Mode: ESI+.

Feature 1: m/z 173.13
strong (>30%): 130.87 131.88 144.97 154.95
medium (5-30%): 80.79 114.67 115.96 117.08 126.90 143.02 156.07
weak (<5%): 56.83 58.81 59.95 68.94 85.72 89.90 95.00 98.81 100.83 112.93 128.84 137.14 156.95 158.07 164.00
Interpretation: Ion formula probably C8H17N2O2+. This spectrum alone may not be enough to confirm it. RT 24.0 min. Energy setting: 35.

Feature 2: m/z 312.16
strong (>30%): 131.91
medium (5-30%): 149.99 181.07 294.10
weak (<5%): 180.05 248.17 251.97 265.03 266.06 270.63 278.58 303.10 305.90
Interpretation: Ion formula probably C12H26NO8+. This spectrum alone may not be enough to confirm it. RT 24.0 min. Energy setting: 35.

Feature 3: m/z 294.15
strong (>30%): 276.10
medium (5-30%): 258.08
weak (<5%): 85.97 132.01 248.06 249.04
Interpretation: Ion formula probably C12H24NO7+. This spectrum alone may not be enough to confirm it. RT 24.1 min. Energy setting: 35.

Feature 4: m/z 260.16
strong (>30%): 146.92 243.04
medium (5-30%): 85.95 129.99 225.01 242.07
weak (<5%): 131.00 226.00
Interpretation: Ion formula probably C11H22N3O4+. This spectrum alone may not be enough to confirm it. RT 24.1 min. Energy setting: 35.

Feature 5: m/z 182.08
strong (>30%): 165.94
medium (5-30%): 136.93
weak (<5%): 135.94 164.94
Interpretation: Ion formula probably C9H12NO3+. This spectrum alone may not be enough to confirm it. RT 24.4 min. Energy setting: 35.

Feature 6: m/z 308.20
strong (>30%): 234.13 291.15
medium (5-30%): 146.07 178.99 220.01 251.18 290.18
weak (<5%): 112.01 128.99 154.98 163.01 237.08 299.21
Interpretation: Ion formula probably C16H26N3O3+. This spectrum alone may not be enough to confirm it. RT 24.5 min. Energy setting: 35.

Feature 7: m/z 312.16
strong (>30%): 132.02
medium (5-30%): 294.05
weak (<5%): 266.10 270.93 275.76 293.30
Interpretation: Ion formula probably C12H26NO8+. This spectrum alone may not be enough to confirm it. RT 24.8 min. Energy setting: 35.

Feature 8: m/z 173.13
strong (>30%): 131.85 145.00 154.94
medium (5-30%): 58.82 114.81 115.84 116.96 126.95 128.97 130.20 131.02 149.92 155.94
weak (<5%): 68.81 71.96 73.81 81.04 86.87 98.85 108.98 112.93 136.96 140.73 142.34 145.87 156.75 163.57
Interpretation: Ion formula probably C8H17N2O2+. This spectrum alone may not be enough to confirm it. RT 24.9 min. Energy setting: 35.

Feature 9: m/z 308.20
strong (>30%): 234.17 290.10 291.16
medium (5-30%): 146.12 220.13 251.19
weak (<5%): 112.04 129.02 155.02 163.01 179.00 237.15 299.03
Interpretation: Ion formula probably C16H26N3O3+. This spectrum alone may not be enough to confirm it. RT 25.3 min. Energy setting: 35.

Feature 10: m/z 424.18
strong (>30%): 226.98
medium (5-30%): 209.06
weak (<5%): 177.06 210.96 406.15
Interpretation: Ion formula probably C17H30NO11+. This spectrum alone may not be enough to confirm it. RT 25.6 min. Energy setting: 35.

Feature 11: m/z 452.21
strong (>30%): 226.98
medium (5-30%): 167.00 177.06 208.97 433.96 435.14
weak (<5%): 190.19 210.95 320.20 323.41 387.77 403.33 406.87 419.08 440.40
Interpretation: Ion formula probably C19H34NO11+. This spectrum alone may not be enough to confirm it. RT 25.7 min. Energy setting: 35.

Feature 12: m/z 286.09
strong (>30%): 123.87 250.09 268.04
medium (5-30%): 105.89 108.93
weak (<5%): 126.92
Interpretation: Ion formula probably C12H16NO7+. This spectrum alone may not be enough to confirm it. RT 25.8 min. Energy setting: 35.

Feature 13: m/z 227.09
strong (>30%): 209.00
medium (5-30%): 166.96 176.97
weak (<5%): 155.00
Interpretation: Ion formula probably C11H15O5+. This spectrum alone may not be enough to confirm it. RT 25.9 min. Energy setting: 35.

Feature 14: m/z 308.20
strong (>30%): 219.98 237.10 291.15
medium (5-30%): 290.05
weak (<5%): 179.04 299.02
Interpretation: Ion formula probably C16H26N3O3+. This spectrum alone may not be enough to confirm it. RT 25.9 min. Energy setting: 35.

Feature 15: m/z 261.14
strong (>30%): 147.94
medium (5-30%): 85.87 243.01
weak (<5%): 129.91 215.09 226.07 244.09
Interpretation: Ion formula probably C11H21N2O5+. This spectrum alone may not be enough to confirm it. RT 26.0 min. Energy setting: 35.

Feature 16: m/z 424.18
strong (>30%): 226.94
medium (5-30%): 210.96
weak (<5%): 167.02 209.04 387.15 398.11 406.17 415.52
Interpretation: Ion formula probably C17H30NO11+. This spectrum alone may not be enough to confirm it. RT 26.5 min. Energy setting: 35.

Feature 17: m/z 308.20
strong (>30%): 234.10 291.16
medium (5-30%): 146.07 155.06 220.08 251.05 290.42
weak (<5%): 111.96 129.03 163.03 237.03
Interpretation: Ion formula probably C16H26N3O3+. This spectrum alone may not be enough to confirm it. RT 26.6 min. Energy setting: 35.

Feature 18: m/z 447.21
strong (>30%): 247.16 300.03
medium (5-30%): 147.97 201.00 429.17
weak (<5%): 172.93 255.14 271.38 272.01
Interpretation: Ion formula probably C18H31N4O9+. This spectrum alone may not be enough to confirm it. RT 26.6 min. Energy setting: 35.

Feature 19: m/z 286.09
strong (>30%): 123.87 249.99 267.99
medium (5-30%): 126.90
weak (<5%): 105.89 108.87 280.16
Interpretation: Ion formula probably C12H16NO7+. This spectrum alone may not be enough to confirm it. RT 26.9 min. Energy setting: 35.

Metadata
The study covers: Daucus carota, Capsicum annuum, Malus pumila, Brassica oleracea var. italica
Mass spectrometer: LTQ-FT (Thermo Fisher Scientific)
Sample: tissue: fruit; isolate: KDRI2022_SE62_KP008; organism: Capsicum annuum
Dataset: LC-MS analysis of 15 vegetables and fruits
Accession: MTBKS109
